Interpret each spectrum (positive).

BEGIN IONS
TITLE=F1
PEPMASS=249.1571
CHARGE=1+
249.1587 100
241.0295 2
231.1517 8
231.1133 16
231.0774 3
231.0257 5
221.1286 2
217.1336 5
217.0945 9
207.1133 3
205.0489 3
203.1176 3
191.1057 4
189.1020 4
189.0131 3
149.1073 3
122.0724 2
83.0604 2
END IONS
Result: Low-mass fragments fit 83.0604 C4H7N2+. No confident formula. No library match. Retention 0.6 min.

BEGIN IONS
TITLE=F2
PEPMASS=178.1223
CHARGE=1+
178.1217 100 C11H16NO+ precursor
160.0743 2
150.0903 1 C9H12NO+ (C2H4 lost)
129.8623 1
119.0853 4 C9H11+ (C2H5NO lost)
119.0486 3 C8H7O+ (C3H9N lost)
117.0384 1
99.8552 1
91.0539 4 C7H7+ (C4H9NO lost)
70.9457 1
50.9135 1
END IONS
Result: Ion C11H16NO+, likely [M+H]+ of C11H15NO; structure open. Retention 1.4 min.
Ranked candidates for C11H15NO [M+H]+: CC(=O)NC(C)Cc1ccccc1 0.10; Mephedrone, CNC(C)C(=O)c1ccc(C)cc1 0.04; none of these 0.86

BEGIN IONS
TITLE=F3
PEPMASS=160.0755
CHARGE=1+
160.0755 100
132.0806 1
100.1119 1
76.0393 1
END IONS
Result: Ion C10H10NO+, likely [M+H]+ of C10H9NO; structure open. Retention 2.1 min.

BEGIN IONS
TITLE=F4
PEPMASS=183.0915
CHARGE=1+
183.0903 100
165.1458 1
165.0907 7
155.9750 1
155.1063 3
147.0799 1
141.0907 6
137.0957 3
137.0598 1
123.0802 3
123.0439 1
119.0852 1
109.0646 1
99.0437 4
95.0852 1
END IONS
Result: Low-mass fragments fit 119.0852 C9H11+, 95.0852 C7H11+. No confident formula. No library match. Retention 3.7 min.

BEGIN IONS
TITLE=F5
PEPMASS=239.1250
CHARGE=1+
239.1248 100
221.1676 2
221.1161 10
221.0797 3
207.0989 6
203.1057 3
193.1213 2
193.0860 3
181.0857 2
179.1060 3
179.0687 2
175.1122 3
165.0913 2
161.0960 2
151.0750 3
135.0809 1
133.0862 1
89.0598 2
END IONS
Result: Best ion formula, uncertain: C11H20NaO4+. Retention 3.9 min.

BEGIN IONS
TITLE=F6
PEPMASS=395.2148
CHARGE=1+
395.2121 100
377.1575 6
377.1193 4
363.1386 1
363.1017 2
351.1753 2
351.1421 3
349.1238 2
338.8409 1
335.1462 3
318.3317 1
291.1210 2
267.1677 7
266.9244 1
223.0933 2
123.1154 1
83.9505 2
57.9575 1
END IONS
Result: Ion formula C18H32N2NaO6+; adduct and structure open. Another ion of the same compound would help confirm this. Retention 3.9 min.

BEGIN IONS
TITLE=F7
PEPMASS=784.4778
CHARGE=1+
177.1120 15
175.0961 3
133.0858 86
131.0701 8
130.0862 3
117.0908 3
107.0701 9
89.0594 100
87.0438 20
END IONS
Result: Low-mass fragments fit 133.0858 C6H13O3+, 131.0701 C6H11O3+, 107.0701 C4H11O3+, 89.0594 C4H9O2+, 87.0438 C4H7O2+. No confident formula. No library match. Retention 4.6 min.

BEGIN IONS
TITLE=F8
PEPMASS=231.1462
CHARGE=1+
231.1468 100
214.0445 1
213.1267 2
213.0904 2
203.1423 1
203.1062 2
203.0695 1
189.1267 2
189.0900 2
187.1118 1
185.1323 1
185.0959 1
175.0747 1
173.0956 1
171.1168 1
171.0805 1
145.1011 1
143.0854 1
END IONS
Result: Best ion formula, uncertain: C12H20N2NaO+. Another ion of the same compound would help confirm this. Retention 5.3 min.

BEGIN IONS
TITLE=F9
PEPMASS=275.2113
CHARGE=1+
275.2112 100 C17H27N2O+ precursor
257.2043 1
257.1526 2
257.1162 2
257.0813 1
239.1071 1
229.1588 1 C16H21O+ (CH6N2 lost)
229.1207 1
229.0859 1
217.1226 1
215.1433 1 C15H19O+ (C2H8N2 lost)
215.1053 1
215.0712 1
151.0395 1
149.1069 8 C9H13N2+
END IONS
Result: Ion C17H27N2O+, likely [M+H]+ of C17H26N2O; structure open. Retention 6.0 min.
Ranked candidates for C17H26N2O [M+H]+: N-Octanoylnornicotine, CCCCCCCC(=O)N1CCCC1c1cccnc1 0.11; 6-methyl-1-[(2S)-2-pyridin-3-ylpyrrolidin-1-yl]heptan-1-one, CC(C)CCCCC(=O)N1CCCC1c1cccnc1 0.05; none of these 0.84

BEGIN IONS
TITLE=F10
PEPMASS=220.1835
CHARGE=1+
220.1827 100 C12H27ClN+ precursor
184.2057 38 C12H26N+ (HCl lost)
END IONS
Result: Best ion formula, uncertain: C12H27ClN+. Retention 6.9 min.

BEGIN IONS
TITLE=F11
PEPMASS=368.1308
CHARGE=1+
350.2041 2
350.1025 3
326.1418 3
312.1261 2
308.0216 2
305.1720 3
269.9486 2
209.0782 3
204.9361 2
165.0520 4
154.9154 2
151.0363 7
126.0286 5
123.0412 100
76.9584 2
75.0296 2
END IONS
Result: Formula candidates: C15H23NNaO8+ 0.17. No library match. Retention 6.9 min.

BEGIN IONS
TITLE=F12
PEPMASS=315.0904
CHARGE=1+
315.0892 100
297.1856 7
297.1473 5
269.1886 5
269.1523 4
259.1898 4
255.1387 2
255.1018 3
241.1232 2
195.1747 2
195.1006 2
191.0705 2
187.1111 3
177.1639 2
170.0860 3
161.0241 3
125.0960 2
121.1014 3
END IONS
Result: Low-mass fragments fit 125.0960 C8H13O+. No confident formula. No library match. Retention 7.5 min.

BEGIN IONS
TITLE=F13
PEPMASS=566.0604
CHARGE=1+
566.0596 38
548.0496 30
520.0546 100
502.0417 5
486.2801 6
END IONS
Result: Mass differences fit H2O to 548.0496, CH2O2 to 520.0546. No confident formula. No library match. Retention 7.9 min.

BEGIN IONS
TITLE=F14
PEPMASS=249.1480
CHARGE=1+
249.1474 100 C15H21O3+ precursor
231.1741 15
231.1379 8 C15H19O2+ (H2O lost)
221.1902 5
213.1633 3
203.1788 5
189.1636 9
189.1275 4 C13H17O+ (C2H4O2 lost)
173.1327 4 C13H17+ (C2H4O3 lost)
151.1117 4 C10H15O+ (C5H6O2 lost)
147.1167 4 C11H15+
137.0957 3 C9H13O+
135.1166 4 C10H15+
133.1009 5 C10H13+
123.0799 3 C8H11O+
121.1009 4 C9H13+
119.0849 3 C9H11+
107.0850 3 C8H11+
END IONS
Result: Ion C15H21O3+, likely [M+H]+ of C15H20O3; structure open. Retention 8.4 min.

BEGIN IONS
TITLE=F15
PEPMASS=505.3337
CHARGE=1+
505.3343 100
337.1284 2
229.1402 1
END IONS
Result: Ion formula C24H50NaO9+; adduct and structure open. Another ion of the same compound would help confirm this. Retention 8.6 min.

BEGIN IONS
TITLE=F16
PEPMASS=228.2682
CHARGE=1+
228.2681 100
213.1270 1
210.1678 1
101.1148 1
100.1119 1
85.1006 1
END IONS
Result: Ion formula C15H34N+; adduct and structure open. Retention 8.8 min.

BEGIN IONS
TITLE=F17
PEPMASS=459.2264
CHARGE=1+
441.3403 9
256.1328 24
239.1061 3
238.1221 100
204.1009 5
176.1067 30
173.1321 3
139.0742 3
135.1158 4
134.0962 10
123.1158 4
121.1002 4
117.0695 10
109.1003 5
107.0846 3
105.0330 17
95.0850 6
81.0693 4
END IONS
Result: Low-mass fragments fit 134.0962 C9H12N+, 117.0695 C9H9+, 95.0850 C7H11+. Formula candidates: C28H31N2O4+ 0.42. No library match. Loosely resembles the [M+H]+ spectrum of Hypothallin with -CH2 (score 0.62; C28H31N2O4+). Retention 9.0 min.

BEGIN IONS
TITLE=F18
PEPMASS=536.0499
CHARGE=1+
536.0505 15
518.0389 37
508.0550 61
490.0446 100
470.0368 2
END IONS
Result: Mass differences fit H2O to 518.0389, CO to 508.0550, CH2O2 to 490.0446. Formula candidates: C24H20Cl2NO9+ 0.46. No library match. Retention 9.2 min.

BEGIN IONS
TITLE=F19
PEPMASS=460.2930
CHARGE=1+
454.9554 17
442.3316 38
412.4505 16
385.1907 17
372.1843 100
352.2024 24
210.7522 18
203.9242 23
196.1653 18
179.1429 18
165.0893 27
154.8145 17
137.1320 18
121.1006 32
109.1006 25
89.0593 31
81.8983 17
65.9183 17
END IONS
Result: Low-mass fragments fit 137.1320 C10H17+, 121.1006 C9H13+, 109.1006 C8H13+, 89.0593 C4H9O2+. No confident formula. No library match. Retention 9.9 min.

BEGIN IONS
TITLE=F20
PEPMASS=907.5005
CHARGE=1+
907.4975 100 C46H76NaO16+ precursor
783.6047 2
762.4311 5
761.4419 28 C40H66NaO12+
657.6025 2
625.3873 2
615.3726 4 C32H55O11+
565.3642 6
531.2576 11 C29H39O9+
483.3278 6 C25H48NaO7+
465.2527 4
463.2517 3 C22H39O10+
422.1949 2
401.1694 3
186.0926 2
165.0525 2 C7H10NaO3+
159.0430 2 C10H7O2+
64.0560 2
END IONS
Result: Best ion formula, uncertain: C46H76NaO16+. Retention 10.2 min.

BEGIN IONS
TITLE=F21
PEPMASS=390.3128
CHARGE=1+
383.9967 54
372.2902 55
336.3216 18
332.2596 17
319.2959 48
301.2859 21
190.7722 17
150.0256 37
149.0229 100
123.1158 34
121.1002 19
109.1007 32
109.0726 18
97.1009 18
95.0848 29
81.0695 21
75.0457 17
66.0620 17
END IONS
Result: Low-mass fragments fit 121.1002 C9H13+, 109.1007 C8H13+, 97.1009 C7H13+, 95.0848 C7H11+, 81.0695 C6H9+. No confident formula. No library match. Retention 10.4 min.

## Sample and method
Source given for the study: environmental samples
Instrument: LTQ Orbitrap Elite
Sample metadata: material: sea spray aerosol on filter
Dataset: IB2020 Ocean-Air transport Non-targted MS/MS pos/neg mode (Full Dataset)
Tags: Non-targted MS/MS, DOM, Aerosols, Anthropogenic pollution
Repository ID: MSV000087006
